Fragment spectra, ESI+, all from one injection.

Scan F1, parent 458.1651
103.052:15[C8H7+] 109.026:16 119.049:26[C8H7O+] 130.064:18[C9H8N+] 131.047:51 138.055:23[C7H8NO2+] 141.070:24[C11H9+] 146.061:19 147.043:48[C9H7O2+] 148.073:36 158.059:17[C10H8NO+] 175.039:100[C10H7O3+] 186.090:76[C12H12NO+] 188.108:16 204.101:15[C12H14NO2+] 214.085:65[C13H12NO2+] 232.096:46[C13H14NO3+] 242.078:27
-> Ion formula probably C20H28NO11+. Elutes at 2.0 min.

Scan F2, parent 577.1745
119.048:35[C8H7O+] 127.037:7 147.044:100[C9H7O2+] 149.059:10[C9H9O2+] 175.039:58[C10H7O3+] 188.068:6 193.046:5 201.006:7
-> Ion C24H33O16+, likely [M+H]+ of C24H32O16; structure open. Elutes at 2.1 min.

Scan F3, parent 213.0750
103.053:100[C8H7+ loss of C2H6O5] 106.064:49 108.021:37 110.038:38 118.065:14 122.083:43 123.047:5 133.013:40[C4H5O5+ loss of C6H8] 133.956:7 137.058:22[C8H9O2+ loss of C2H4O3] 151.037:27[C8H7O3+ loss of C2H6O2] 162.030:14 167.073:26 170.078:8 171.093:20
-> Ion formula probably C10H13O5+. Elutes at 1.8 min.

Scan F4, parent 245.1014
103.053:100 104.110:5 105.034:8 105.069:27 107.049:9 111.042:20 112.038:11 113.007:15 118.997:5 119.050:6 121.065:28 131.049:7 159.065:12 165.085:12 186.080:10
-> Formula candidates: C11H17O6+ (67% of fragment height). If right, neutral C11H16O6, [M+H]+. If C11H17O6+: assigned ions: 159.065 C7H11O4+, 131.049 C9H7O+, 121.065 C8H9O+, 118.997 C3H3O5+, 113.007 CH5O6+, 107.049 C7H7O+, 105.069 C8H9+, 105.034 C7H5O+, 103.053 C8H7+. Elutes at 2.0 min.

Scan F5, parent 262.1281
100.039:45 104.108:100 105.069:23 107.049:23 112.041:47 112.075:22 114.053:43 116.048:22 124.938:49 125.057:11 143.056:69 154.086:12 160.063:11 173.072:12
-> By mass alone: 104.108 C5H14NO+, 100.039 C4H6NO2+. Often a marker: 104.108 (choline); isomers are possible. Elutes at 1.3 min.

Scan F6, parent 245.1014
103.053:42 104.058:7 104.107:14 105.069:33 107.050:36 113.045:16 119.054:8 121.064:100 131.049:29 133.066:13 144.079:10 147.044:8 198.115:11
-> By mass alone: 107.050 C7H7O+. Elutes at 2.2 min.

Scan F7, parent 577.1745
107.067:4 119.049:40[C8H7O+] 147.043:100[C9H7O2+] 149.058:6[C9H9O2+] 165.053:4[C9H9O3+] 175.038:68[C10H7O3+] 188.071:12 193.049:17[C10H9O4+] 217.048:4[C12H9O4+] 319.080:6[C16H15O7+]
-> Ion C24H33O16+, likely [M+H]+ of C24H32O16; structure open. Elutes at 2.1 min.

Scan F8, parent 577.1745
119.048:37[C8H7O+] 123.043:9[C7H7O2+] 127.038:4[C6H7O3+] 147.044:100[C9H7O2+] 175.039:45[C10H7O3+] 188.071:5 193.048:9[C10H9O4+]
-> Ion C24H33O16+, likely [M+H]+ of C24H32O16; structure open. Elutes at 2.4 min.

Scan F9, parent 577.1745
119.048:26[C8H7O+] 147.044:100[C9H7O2+] 175.039:36[C10H7O3+] 193.048:9[C10H9O4+] 445.220:4
-> Ion C24H33O16+, likely [M+H]+ of C24H32O16; structure open. Elutes at 2.0 min.

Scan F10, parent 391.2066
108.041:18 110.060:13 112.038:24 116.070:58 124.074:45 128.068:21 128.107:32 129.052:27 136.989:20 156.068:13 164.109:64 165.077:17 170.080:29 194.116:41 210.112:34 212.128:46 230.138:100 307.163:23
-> By mass alone: 116.070 C5H10NO2+. Elutes at 2.4 min.

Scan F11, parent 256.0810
106.028:12[C6H4NO+ loss of C5H10O5] 110.071:15 124.039:100[C6H6NO2+ loss of C5H8O4] 126.092:11[C7H12NO+ loss of C4H2O5] 139.021:7 170.116:7
-> [M+H]+ of C11H13NO6, probably ribosylnicotinic acid, O=C([O-])c1ccc[n+](C2OC(CO)C(O)C2O)c1. Elutes at 1.1 min.
Ranked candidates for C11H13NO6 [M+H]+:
  76% ribosylnicotinic acid, O=C([O-])c1ccc[n+](C2OC(CO)C(O)C2O)c1
  4% O=C(OC1OC(CO)C(O)C1O)c1cccnc1
  20% other

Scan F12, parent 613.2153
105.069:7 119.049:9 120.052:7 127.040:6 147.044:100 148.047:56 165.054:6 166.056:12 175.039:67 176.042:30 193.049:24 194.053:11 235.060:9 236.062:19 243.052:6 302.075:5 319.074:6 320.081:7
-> Ion formula probably C24H38NO17+. The selected precursor is its M+1 isotope peak. Elutes at 2.3 min.

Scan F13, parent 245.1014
102.045:13 103.053:100[C8H7+ loss of C3H10O6] 105.034:12[C7H5O+ loss of C4H12O5] 105.070:34[C8H9+ loss of C3H8O6] 106.998:7[C2H3O5+ loss of C9H14O] 107.049:30[C7H7O+ loss of C4H10O5] 109.065:28[C7H9O+ loss of C4H8O5] 117.032:13[C8H5O+ loss of C3H12O5] 121.065:37[C8H9O+ loss of C3H8O5] 137.074:10 145.085:11[C7H13O3+ loss of C4H4O3] 162.092:9 185.108:12 200.002:5
-> Ion formula probably C11H17O6+. Elutes at 2.1 min.
Ranked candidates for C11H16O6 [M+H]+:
  10% COC(=O)C1C(O)OC2OCC3C(O)CC1C23
  90% other

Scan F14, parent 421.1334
102.054:7 107.047:32 108.049:16 110.010:12 111.043:10[C6H7O2+] 125.026:11 127.037:16[C6H7O3+] 130.065:21 135.043:100[C8H7O2+] 137.074:7 149.059:8[C9H9O2+] 158.063:15 163.038:51[C9H7O3+] 173.028:7[C3H9O8+] 177.054:24[C10H9O3+] 188.037:13 195.064:11[C10H11O4+] 223.059:10[C11H11O5+ loss of C6H14O7]
-> Ion C17H25O12+, likely [M+H]+ of C17H24O12; structure open. Elutes at 2.4 min.
Ranked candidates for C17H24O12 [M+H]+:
  7% 6beta,7beta-epoxy-8-epi-splendoside, COC(=O)C1=COC(OC2OC(CO)C(O)C(O)C2O)C2C1C1OC1C2(O)CO
  5% COC(=O)C1=COC(OC2OC(CO)C(O)C(O)C2O)C2C1C(O)C(=O)C2(C)O (in silico)
  88% other

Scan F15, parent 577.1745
109.028:7[C6H5O2+] 119.049:26[C8H7O+] 127.038:8[C6H7O3+] 147.044:100[C9H7O2+] 175.039:43[C10H7O3+] 193.048:10[C10H9O4+] 319.080:5[C16H15O7+]
-> Ion C24H33O16+, likely [M+H]+ of C24H32O16; structure open. Elutes at 1.9 min.

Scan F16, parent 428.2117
104.106:100[C5H14NO+] 109.029:10[C6H5O2+] 110.972:9 141.074:5 141.988:31 182.999:15 248.116:8 248.937:25 266.158:21[C11H24NO6+ loss of C6H10O5] 274.951:20 428.213:48[C17H34NO11+ (precursor)]
-> Ion formula probably C17H34NO11+. Elutes at 0.7 min.
Ranked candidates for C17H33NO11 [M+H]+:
  22% NCCCCCOC1OC(CO)C(OC2OC(CO)C(O)C(O)C2O)C(O)C1O
  8% NCCCCCOC1OC(C(O)CO)C(OC2OC(CO)C(O)C(O)C2O)C1O
  6% beta-Glcp-(1->6)-GlcpO[CH2]5NH2, NCCCCCOC1OC(COC2OC(CO)C(O)C(O)C2O)C(O)C(O)C1O
  5% beta-Manp-(1->2)-ManpO[CH2]5NH2, NCCCCCOC1OC(CO)C(O)C(O)C1OC1OC(CO)C(O)C(O)C1O
  5% beta-Glcp-(1->3)-GlcpO[CH2]5NH2, NCCCCCOC1OC(CO)C(O)C(OC2OC(CO)C(O)C(O)C2O)C1O
  54% other

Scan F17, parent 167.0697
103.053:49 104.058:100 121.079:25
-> Ion C9H11O3+, likely [M+H]+ of C9H10O3; structure open. Much of the strong signal is not assigned to this ion. Elutes at 1.6 min.

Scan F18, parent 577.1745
119.048:24[C8H7O+] 123.044:7[C7H7O2+] 127.039:5[C6H7O3+] 147.044:100[C9H7O2+] 175.039:52[C10H7O3+] 188.069:6 193.047:6[C10H9O4+]
-> Ion C24H33O16+, likely [M+H]+ of C24H32O16; structure open. Elutes at 2.0 min.

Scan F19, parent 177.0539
103.054:100[C8H7+ loss of C2H2O3] 114.963:40 117.033:62[C8H5O+ loss of C2H4O2] 146.974:5 159.008:26
-> Ion C10H9O3+, likely [M+H]+ of C10H8O3; structure open. Elutes at 2.1 min.

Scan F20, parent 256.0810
106.029:17[C6H4NO+ loss of C5H10O5] 124.039:100[C6H6NO2+ loss of C5H8O4] 190.120:11
-> Ion C11H14NO6+, likely [M+H]+ of C11H13NO6; structure open. Elutes at 1.1 min.
Ranked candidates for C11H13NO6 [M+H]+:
  30% ribosylnicotinic acid, O=C([O-])c1ccc[n+](C2OC(CO)C(O)C2O)c1
  13% O=C(OC1OC(CO)C(O)C1O)c1cccnc1
  6% O=C([O-])c1ccc[n+](C2OCC(O)C(O)C2O)c1
  51% other

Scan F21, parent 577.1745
119.049:36[C8H7O+] 123.044:4[C7H7O2+] 127.039:7[C6H7O3+] 131.049:5[C9H7O+] 146.058:10 147.043:100[C9H7O2+] 175.038:54[C10H7O3+] 188.070:8 445.214:7
-> Ion C24H33O16+, likely [M+H]+ of C24H32O16; structure open. Elutes at 2.1 min.

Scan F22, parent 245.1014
102.047:32 103.054:100[C8H7+ loss of C3H10O6] 104.060:20 105.034:26[C7H5O+ loss of C4H12O5] 105.068:58 107.049:49[C7H7O+ loss of C4H10O5] 107.083:33 109.063:93[C7H9O+ loss of C4H8O5] 111.042:22 117.033:22[C8H5O+ loss of C3H12O5] 120.059:22 121.065:64[C8H9O+ loss of C3H8O5] 131.048:31[C9H7O+ loss of C2H10O5] 142.055:12 156.083:16 157.023:5 170.026:15 185.057:18
-> Ion formula probably C11H17O6+. Elutes at 2.1 min.
Ranked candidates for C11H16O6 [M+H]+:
  10% COC(=O)C1C(O)OC2OCC3C(O)CC1C23
  90% other

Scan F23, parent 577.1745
119.049:28[C8H7O+] 147.044:100[C9H7O2+] 175.038:51[C10H7O3+] 193.049:11[C10H9O4+] 319.080:8[C16H15O7+] 337.087:5 445.214:4
-> Ion C24H33O16+, likely [M+H]+ of C24H32O16; structure open. Elutes at 2.4 min.

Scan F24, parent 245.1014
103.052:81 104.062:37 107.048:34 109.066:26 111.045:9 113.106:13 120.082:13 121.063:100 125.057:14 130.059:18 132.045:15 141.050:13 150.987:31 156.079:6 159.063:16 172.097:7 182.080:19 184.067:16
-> By mass alone: 113.106 C6H13N2+, 109.066 C7H9O+. Elutes at 2.1 min.

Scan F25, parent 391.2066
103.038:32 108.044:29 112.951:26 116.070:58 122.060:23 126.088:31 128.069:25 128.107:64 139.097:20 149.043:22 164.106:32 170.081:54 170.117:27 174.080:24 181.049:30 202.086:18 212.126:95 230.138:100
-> By mass alone: 116.070 C5H10NO2+, 103.038 C4H7O3+. Formula candidates: C17H31N2O8+ (87% of fragment height). Elutes at 2.5 min.

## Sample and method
Organism: Oldenlandia diffusa
MS platform: 6545 Q-TOF LC/MS
Study design: Herbal medicine extract of Oldenlandia diffusa (BHSSC) was prepared with 50% ethanol and profiled by LC-Q-TOF in positive ion mode. Five replicate data-dependent acquisition runs are provided with no comparison groups.
Preparation in this study: 50% ethanol extract; LC-Q-TOF (Agilent 6545), positive ion mode, data-dependent acquisition.
Extract: 50% ethanol
Material: herbal medicine (traditional Chinese medicine) extract
Data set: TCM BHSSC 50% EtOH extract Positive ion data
Tags: TCM, 50% EtOH extract
